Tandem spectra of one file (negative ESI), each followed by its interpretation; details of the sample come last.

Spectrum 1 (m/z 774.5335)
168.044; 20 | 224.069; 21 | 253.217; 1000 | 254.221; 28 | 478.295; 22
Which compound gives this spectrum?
Probably PC 32:2, C40H76NO8P, as [M+HCOO]-. This scan alone may not settle the call. Estimated probability 0.87. Retention 998 s. Energy setting: 30.
Fragment ions: 253.217 C16H29O2-

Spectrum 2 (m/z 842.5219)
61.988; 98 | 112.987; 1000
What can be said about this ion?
Best ion formula, uncertain: C42H78NNaO12P-. Another ion of the same compound would help confirm this. Estimated probability 0.82. Retention 1000 s. Energy setting: 30.
Fragment ions: 112.987 C2H2NaO4-

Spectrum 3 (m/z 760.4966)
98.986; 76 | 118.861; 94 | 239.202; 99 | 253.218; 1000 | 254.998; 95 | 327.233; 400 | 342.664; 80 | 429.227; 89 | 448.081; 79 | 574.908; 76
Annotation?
C43H71NO8P-; most likely C43H72NO8P as [M-H]-. No structure assigned. Likely class: Glycerophospholipids. This scan alone may not settle the call. Estimated probability 0.86. Retention 1000 s. Energy setting: 30.
Fragment ions: 98.986 H4O4P- | 239.202 C15H27O2- | 253.218 C16H29O2-

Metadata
Organism or sample type: Homo sapiens
Instrument: Thermo Q Exactive Orbitrap
Strain: MiaPaCa-2
Extract: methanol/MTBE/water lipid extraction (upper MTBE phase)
Material: pancreatic cancer cells
This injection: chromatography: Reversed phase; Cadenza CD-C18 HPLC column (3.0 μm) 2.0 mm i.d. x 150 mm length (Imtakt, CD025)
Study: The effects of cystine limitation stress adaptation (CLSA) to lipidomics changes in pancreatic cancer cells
